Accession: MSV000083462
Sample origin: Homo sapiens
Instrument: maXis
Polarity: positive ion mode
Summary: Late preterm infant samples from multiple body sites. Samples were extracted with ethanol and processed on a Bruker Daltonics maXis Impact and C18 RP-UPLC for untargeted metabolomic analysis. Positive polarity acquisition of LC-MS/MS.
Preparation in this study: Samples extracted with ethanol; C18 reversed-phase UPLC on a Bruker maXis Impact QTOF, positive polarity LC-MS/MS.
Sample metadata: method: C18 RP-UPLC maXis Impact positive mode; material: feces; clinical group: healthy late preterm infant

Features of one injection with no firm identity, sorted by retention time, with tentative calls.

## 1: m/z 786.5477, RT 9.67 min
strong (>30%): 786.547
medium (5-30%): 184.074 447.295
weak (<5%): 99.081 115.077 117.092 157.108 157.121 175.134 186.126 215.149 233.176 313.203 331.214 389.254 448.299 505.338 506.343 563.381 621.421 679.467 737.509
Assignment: Ion formula probably C44H78NNaO7P+. This ion alone may not settle the call.
Peak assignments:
  99.081 = C6H11O+
  115.077 = C6H11O2+
  117.092 = C6H13O2+
  175.134 = C9H19O3+
  186.126 = C11H17NNa+
  233.176 = C12H25O4+
  786.547 = C44H78NNaO7P+ (precursor)

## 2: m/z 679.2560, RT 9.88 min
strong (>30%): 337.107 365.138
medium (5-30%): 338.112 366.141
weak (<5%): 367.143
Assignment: Ranked ion formulas (unconfirmed): C33H43O15+ (92% of fragment height).

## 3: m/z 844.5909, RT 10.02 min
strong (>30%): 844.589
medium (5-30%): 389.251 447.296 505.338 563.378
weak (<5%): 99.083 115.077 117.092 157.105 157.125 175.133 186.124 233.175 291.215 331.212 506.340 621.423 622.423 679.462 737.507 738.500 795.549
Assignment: By mass alone: 99.083 C6H11O+.

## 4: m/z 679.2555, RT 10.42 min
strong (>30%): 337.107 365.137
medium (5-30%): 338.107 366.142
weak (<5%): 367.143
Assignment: Ranked ion formulas (unconfirmed): C33H43O15+ (100% of fragment height); C40H39O10+ (100% of fragment height).

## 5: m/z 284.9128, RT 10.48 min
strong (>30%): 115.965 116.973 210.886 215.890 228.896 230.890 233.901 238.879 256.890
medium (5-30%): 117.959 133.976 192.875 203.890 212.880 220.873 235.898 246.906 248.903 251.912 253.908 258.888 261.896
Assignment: Likely inorganic or metal-containing ion.

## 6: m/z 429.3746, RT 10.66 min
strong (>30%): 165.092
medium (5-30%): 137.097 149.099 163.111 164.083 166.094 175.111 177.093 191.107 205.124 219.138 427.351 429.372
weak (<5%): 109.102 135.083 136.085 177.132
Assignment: C29H49O2+; most likely C29H48O2 as [M+H]+. No structure assigned.
Peak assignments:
  137.097 = C9H13O+
  149.099 = C10H13O+
  163.111 = C11H15O+
  165.092 = C10H13O2+
  175.111 = C12H15O+
  177.093 = C11H13O2+
  191.107 = C12H15O2+
  205.124 = C13H17O2+
  219.138 = C14H19O2+
  429.372 = C29H49O2+ (precursor)
Possible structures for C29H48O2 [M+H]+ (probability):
  C=C(C)CCCC(C)CCCC(C)CCCC1(C)CCc2c(C)c(O)c(C)c(C)c2O1 0.30
  C=C(C)C(CCC(C)CCCC(C)C)CCC1(C)CCc2c(C)c(O)c(C)c(C)c2O1 0.03
  none of these 0.67

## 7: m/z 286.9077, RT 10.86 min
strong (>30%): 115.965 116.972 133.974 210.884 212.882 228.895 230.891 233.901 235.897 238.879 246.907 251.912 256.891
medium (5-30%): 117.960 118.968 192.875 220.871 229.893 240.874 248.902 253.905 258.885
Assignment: Likely inorganic or metal-containing ion.

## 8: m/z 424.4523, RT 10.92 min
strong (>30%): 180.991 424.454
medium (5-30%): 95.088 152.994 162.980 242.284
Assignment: The ion is C28H58NO+. This scan alone may not settle the call.

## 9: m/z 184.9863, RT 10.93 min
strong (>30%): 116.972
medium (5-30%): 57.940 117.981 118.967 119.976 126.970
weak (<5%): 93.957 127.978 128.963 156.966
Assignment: Likely inorganic or metal-containing ion.

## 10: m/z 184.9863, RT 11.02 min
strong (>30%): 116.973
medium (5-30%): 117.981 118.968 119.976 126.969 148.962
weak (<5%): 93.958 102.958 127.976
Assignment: Likely inorganic or metal-containing ion.

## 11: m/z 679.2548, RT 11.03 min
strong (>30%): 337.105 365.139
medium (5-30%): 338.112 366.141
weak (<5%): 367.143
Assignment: Ranked ion formulas (unconfirmed): C33H44O13P+ (100% of fragment height).

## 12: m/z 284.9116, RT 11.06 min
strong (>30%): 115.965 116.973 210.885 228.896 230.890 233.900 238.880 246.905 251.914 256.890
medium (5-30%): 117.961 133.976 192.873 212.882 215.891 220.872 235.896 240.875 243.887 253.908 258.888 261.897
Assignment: Likely inorganic or metal-containing ion.

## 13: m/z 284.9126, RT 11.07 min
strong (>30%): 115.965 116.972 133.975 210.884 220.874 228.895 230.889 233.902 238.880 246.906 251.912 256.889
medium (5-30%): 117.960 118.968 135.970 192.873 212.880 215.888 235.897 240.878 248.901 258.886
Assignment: Likely inorganic or metal-containing ion.

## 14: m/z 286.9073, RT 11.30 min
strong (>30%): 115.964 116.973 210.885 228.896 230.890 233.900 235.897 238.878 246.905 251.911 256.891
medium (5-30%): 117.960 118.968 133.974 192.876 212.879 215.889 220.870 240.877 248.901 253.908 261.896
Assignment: Likely inorganic or metal-containing ion.

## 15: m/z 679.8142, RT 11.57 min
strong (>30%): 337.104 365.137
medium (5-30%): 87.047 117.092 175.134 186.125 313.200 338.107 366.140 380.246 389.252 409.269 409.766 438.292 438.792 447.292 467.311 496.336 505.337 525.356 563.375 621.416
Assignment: By mass alone: 87.047 C4H7O2+.

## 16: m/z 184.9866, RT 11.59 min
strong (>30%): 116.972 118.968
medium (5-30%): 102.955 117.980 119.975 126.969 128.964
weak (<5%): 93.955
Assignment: Likely inorganic or metal-containing ion.

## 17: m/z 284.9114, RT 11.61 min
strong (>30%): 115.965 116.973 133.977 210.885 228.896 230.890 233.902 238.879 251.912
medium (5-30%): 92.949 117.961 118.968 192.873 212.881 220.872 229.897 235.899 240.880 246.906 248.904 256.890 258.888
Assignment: Likely inorganic or metal-containing ion.

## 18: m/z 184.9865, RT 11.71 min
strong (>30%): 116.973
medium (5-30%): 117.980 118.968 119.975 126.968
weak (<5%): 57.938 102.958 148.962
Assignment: Likely inorganic or metal-containing ion.

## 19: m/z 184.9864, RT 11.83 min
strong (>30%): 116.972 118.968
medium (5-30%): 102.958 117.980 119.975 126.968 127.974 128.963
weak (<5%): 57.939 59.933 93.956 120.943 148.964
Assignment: Likely inorganic or metal-containing ion.

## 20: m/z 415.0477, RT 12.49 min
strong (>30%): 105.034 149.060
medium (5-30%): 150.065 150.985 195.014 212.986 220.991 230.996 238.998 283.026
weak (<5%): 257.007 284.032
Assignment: Ranked ion formulas (unconfirmed): C14H16NaO13+ (100% of fragment height); C18H16NaO8S+ (100% of fragment height).
